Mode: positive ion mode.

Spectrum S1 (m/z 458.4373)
93.0673=4%; 268.2635=4% = C17H34NO+ (C14H22 lost); 280.2979=9% = C19H38N+ (C12H18O lost); 292.3002=17% = C20H38N+ (C11H18O lost); 293.3037=4%; 294.2789=6% = C19H36NO+ (C12H20 lost); 296.2943=8% = C19H38NO+ (C12H18 lost); 308.2982=5%; 309.3039=4%; 458.4371=100% = precursor
Assignment: Tentative composition C31H56NO+. A better scan would help confirm this. Confidence 0.88. Observed at 652 s.

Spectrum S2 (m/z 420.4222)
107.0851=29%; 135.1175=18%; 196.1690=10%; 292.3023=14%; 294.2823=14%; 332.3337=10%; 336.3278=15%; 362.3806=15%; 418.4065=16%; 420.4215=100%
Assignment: Low-mass fragments fit 135.1175 C10H15+, 107.0851 C8H11+. Tentative formulas, best first: C28H54NO+ (score 0.47, explains 53%). Observed at 651 s.

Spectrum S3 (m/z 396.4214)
88.0757=1% = C4H10NO+; 102.0919=1% = C5H12NO+; 116.1067=1% = C6H14NO+; 144.1375=11% = C8H18NO+; 145.1425=1%; 172.1674=3%; 173.1776=1%; 284.2963=7% = C18H38NO+ (C8H16 lost); 396.4213=100% = precursor
Assignment: Likely formula C26H53NO ([M+H]+, ion C26H54NO+). A better scan would help confirm this. Confidence 0.92. Observed at 652 s.
Chance of each structure for C26H53NO [M+H]+: N-dodecyltetradecanamide, CCCCCCCCCCCCCC(=O)NCCCCCCCCCCCC: 13%; N-tetradecyldodecanamide, CCCCCCCCCCCCCCNC(=O)CCCCCCCCCCC: 12%; none of these: 75%

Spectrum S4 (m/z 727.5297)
371.2587=6% = C24H35O3+; 379.2827=8% = C23H39O4+; 661.4834=6% = C36H70O8P+ (C5H6 lost); 662.4900=4%; 685.4463=5%; 724.4851=3%; 724.5586=6%; 725.4121=3%; 727.5287=100% = precursor
Assignment: Likely CCCCCC=CCC=CCCCCCCCC(=O)OC(COC(=O)CCCCCCCC=CCCCCCCCC)COP(=O)(O)OCC or a close isomer (C41H75O8P, [M+H]+). Class: Glycerophospholipids. A better scan would help confirm this. Confidence 0.75. Observed at 676 s.

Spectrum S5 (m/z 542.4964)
91.0542=3%; 93.0710=3%; 121.1008=5% = C9H13+; 308.3318=100% = C21H42N+; 309.3362=23%; 336.3271=7% = C22H42NO+; 352.3217=3%; 542.4960=32% = precursor
Assignment: Tentative composition C36H64NO2+. Confidence 0.52. Observed at 657 s.

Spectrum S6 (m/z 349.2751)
95.0857=4%; 123.0797=31% = C8H11O+; 135.0821=7%; 179.1438=100% = C12H19O+ (C10H18O2 lost); 180.1467=10%; 193.1562=6%; 293.2105=38% = C18H29O3+ (C4H8 lost); 294.2166=6%; 331.2642=6% = C22H35O2+ (H2O lost); 349.2751=61% = precursor
Assignment: Tentatively 12,15-Epoxy-13,14-dimethyleicosa-10,12,14-trienoic acid, CCCCCc1oc(C=CCCCCCCCCC(=O)O)c(C)c1C or a related isomer (C22H36O3, [M+H]+). Confidence 0.52. Observed at 659 s.
Chance of each structure for C22H36O3 [M+H]+: 12,15-Epoxy-13,14-dimethyleicosa-10,12,14-trienoic acid, CCCCCc1oc(C=CCCCCCCCCC(=O)O)c(C)c1C: 32%; none of these: 68%

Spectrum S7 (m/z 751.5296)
184.0732=1% = C9H12O4+•; 607.5090=2%; 608.5164=1%; 611.5050=1% = C40H67O4+ (CH10NaO4P lost); 751.5299=100% = precursor
Assignment: Likely formula C41H77O8P ([M+Na]+, ion C41H77NaO8P+). A better scan would help confirm this. Confidence 0.82. Observed at 664 s.
Chance of each structure for C41H77O8P [M+Na]+: CCCCCCCCC=CCCCCCCCC(=O)OCC(COP(=O)(O)OCC)OC(=O)CCCCCCCC=CCCCCCCCC: 30%; CCCCCCCCC=CCCCCCCCC(=O)OCC(COP(=O)(OC)OC)OC(=O)CCCCCCCC=CCCCCCCCC: 6%; none of these: 64%

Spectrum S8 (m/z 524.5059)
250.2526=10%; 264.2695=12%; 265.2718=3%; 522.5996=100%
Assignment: The ion is C33H66NO3+. Much of the strong signal is not assigned to this ion. Observed at 666 s.

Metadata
Source given for the study: food metagenome
Acquired on: maXis
Sample metadata: method: dilution 1x; material: silversides 12
Project: GFOP - subsets - Qemistree
